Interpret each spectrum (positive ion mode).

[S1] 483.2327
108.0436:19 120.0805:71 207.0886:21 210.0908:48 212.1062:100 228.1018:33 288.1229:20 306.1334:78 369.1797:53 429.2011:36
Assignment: Neutral losses: 3 H2O to 429.2011. Low-mass fragments fit 120.0805 C8H10N+. Possible markers: 120.0805 (phenylalanine immonium). No confident formula. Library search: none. Retention time: 211 s.

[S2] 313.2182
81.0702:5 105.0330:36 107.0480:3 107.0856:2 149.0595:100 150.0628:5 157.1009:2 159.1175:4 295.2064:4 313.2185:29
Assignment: Low-mass fragments fit 81.0702 C6H9+. Formula candidates: C18H33O2S+ (68% of fragment height). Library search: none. Retention time: 387 s.

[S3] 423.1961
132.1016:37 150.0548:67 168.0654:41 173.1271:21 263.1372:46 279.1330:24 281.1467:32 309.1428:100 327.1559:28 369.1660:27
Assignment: Low-mass fragments fit 168.0654 C8H10NO3+. No confident formula. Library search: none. Retention time: 146 s.

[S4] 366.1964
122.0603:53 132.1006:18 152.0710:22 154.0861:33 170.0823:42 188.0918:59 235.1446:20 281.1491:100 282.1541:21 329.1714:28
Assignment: Low-mass fragments fit 154.0861 C8H12NO2+, 152.0710 C8H10NO2+, 122.0603 C7H8NO+. No confident formula. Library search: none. Retention time: 41 s.

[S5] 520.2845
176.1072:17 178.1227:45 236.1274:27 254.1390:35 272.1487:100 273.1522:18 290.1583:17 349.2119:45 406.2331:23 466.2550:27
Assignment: Formula candidates: C25H47NO6PS+ (93% of fragment height). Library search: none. Retention time: 177 s.

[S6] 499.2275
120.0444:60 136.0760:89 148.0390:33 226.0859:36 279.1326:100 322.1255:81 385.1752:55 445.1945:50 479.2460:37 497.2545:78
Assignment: Neutral losses: 3 H2O to 445.1945. Low-mass fragments fit 136.0760 C8H10NO+. Possible markers: 136.0760 (tyrosine immonium). No confident formula. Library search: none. Retention time: 181 s.

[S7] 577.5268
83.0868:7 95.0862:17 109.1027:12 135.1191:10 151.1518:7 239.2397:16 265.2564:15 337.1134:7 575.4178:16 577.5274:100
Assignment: Low-mass fragments fit 95.0862 C7H11+. No confident formula. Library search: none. Retention time: 546 s.

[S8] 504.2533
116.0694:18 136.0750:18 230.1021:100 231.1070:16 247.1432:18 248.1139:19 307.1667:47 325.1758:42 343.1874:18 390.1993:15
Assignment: Low-mass fragments fit 116.0694 C5H10NO2+. No confident formula. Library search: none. Retention time: 176 s.

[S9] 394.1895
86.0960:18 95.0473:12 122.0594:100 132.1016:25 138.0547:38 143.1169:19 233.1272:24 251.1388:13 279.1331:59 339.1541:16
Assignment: Low-mass fragments fit 86.0960 C5H12N+. Possible markers: 86.0960 (leucine or isoleucine immonium). No confident formula. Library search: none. Retention time: 138 s.

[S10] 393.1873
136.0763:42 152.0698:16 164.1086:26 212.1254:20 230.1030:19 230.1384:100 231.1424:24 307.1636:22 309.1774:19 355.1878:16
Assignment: No confident formula. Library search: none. Retention time: 56 s.

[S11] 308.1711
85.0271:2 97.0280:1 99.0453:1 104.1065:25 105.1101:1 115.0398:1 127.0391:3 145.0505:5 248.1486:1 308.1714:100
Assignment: Low-mass fragments fit 104.1065 C5H14NO+. Possible markers: 104.1065 (choline). Formula candidates: C13H26NO7+ (57% of fragment height). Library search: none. Retention time: 16 s.

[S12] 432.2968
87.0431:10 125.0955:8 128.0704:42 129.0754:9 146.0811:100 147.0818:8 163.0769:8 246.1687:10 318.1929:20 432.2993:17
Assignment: Low-mass fragments fit 146.0811 C6H12NO3+, 128.0704 C6H10NO2+, 87.0431 C4H7O2+. No confident formula. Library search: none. Retention time: 255 s.

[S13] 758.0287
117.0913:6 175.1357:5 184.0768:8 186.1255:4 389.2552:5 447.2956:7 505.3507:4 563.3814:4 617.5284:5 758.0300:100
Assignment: Low-mass fragments fit 117.0913 C6H13O2+. No confident formula. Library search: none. Retention time: 563 s.

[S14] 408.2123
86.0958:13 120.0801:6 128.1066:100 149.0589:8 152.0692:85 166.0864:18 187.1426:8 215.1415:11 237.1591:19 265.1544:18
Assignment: Low-mass fragments fit 120.0801 C8H10N+, 86.0958 C5H12N+. No confident formula. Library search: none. Retention time: 218 s.

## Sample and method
Sample origin: Homo sapiens
Mass spectrometer: maXis
Preparation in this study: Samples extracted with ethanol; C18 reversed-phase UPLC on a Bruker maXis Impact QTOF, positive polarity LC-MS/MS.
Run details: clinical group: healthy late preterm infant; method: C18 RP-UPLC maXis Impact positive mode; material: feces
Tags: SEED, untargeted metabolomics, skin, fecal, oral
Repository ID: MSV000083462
